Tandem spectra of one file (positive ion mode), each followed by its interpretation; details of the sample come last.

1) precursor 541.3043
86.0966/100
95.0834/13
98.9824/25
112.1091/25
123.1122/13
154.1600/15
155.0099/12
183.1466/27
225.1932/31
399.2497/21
By mass alone: 154.1600 C10H20N+, 86.0966 C5H12N+. Commonly read as 86.0966 (leucine or isoleucine immonium), though other structures fit. Observed at 25.1 min.

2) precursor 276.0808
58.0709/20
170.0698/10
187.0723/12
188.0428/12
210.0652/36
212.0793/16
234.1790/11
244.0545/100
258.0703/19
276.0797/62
[M+H]+ of C13H13N3O2S, probably Collismycin A, COc1cc(-c2ccccn2)nc(C=NO)c1SC. Observed at 25.0 min.
Annotated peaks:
- 170.0698: C10H8N3+
- 210.0652: C12H8N3O+ (CH6OS lost)
- 212.0793: C12H10N3O+ (CH4OS lost)
- 244.0545: C12H10N3OS+ (CH4O lost)
- 258.0703: C13H12N3OS+ (H2O lost)
- 276.0797: precursor
Structure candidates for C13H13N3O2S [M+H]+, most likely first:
- 0.81 Collismycin A, COc1cc(-c2ccccn2)nc(C=NO)c1SC
- 0.19 none of these

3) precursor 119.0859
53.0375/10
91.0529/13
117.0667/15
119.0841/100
Ion formula C9H11+; adduct and structure open. Observed at 25.6 min.
Annotated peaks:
- 53.0375: C4H5+ (C5H6 lost)
- 91.0529: C7H7+ (C2H4 lost)
- 119.0841: precursor

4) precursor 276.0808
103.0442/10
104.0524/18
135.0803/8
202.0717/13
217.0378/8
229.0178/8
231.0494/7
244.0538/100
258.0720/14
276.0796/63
[M+H]+ of C13H13N3O2S, probably Collismycin A, COc1cc(-c2ccccn2)nc(C=NO)c1SC. Observed at 25.7 min.
Annotated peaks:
- 135.0803: C9H11O+
- 244.0538: C12H10N3OS+ (CH4O lost)
- 258.0720: C13H12N3OS+ (H2O lost)
- 276.0796: precursor
Structure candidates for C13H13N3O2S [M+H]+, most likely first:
- 0.83 Collismycin A, COc1cc(-c2ccccn2)nc(C=NO)c1SC
- 0.17 none of these

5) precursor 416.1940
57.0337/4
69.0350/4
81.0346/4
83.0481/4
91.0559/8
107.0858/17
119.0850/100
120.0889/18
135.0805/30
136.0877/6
Best ion formula, uncertain: C19H30NO9+. This spectrum alone may not be enough to confirm it. Observed at 25.6 min.
Annotated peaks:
- 57.0337: C3H5O+
- 83.0481: C5H7O+
- 91.0559: C7H7+
- 107.0858: C8H11+
- 119.0850: C9H11+
- 135.0805: C9H11O+

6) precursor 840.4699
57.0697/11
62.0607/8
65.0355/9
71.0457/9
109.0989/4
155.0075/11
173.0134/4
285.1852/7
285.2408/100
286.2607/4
By mass alone: 62.0607 C2H8NO+, 57.0697 C4H9+. Observed at 25.5 min.

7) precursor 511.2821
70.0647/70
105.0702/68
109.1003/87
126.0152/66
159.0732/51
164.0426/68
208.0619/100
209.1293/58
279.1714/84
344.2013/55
By mass alone: 70.0647 C4H8N+. Commonly read as 70.0647 (proline immonium), though other structures fit. Observed at 25.5 min.

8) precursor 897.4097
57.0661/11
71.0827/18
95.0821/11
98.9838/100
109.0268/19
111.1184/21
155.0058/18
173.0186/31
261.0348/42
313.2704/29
By mass alone: 111.1184 C8H15+. Observed at 25.1 min.

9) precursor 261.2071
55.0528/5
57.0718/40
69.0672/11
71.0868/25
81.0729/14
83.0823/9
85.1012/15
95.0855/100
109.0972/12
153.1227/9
Best ion formula, uncertain: C14H29O4+. This ion alone may not settle the call. Observed at 25.8 min.
Annotated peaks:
- 55.0528: C4H7+
- 71.0868: C5H11+
- 85.1012: C6H13+
- 95.0855: C7H11+

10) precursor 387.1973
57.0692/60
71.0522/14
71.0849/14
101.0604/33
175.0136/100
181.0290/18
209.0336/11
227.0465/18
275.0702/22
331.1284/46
Best ion formula, uncertain: C21H27N2O5+. Observed at 25.3 min.
Annotated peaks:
- 57.0692: C4H9+
- 71.0849: C5H11+
- 101.0604: C5H9O2+
- 227.0465: C12H7N2O3+
- 331.1284: C17H19N2O5+ (C4H8 lost)

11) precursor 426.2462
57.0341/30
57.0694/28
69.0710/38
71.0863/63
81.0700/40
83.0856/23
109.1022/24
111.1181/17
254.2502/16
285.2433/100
By mass alone: 111.1181 C8H15+, 109.1022 C8H13+, 83.0856 C6H11+, 71.0863 C5H11+, 69.0710 C5H9+, 57.0694 C4H9+, 57.0341 C3H5O+. Tentative formulas, best first: C22H36NO7+ (score 0.24, explains 88%); C20H37NNaO7+ (score 0.12, explains 97%). Observed at 25.4 min.

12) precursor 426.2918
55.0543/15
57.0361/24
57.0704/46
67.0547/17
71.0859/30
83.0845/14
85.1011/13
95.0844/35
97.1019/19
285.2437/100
By mass alone: 97.1019 C7H13+, 85.1011 C6H13+, 83.0845 C6H11+, 71.0859 C5H11+, 67.0547 C5H7+, 57.0704 C4H9+, 55.0543 C4H7+. Observed at 25.3 min.

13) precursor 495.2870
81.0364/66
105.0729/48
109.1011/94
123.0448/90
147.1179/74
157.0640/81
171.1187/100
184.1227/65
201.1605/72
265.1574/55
Tentative formulas, best first: C26H43N2O5S+ (score 0.10, explains 94%). Observed at 25.3 min.

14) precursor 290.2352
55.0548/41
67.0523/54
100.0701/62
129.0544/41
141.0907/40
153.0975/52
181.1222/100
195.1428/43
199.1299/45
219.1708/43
By mass alone: 55.0548 C4H7+. Observed at 25.0 min.

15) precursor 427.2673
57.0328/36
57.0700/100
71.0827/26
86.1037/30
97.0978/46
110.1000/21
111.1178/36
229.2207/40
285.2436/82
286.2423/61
By mass alone: 111.1178 C8H15+, 57.0700 C4H9+, 57.0328 C3H5O+. Observed at 25.4 min.

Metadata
Organism: Nocardia sp.
Mass spectrometer: 6530A Q-TOF LC/MS
This injection: strain: CC227C; latitude and longitude as deposited: 26.59 N, 102.03 W
Project: Mexican Actinobacterial Isolates
Tags: Streptomyces, Nocardia, Natural products
Accession: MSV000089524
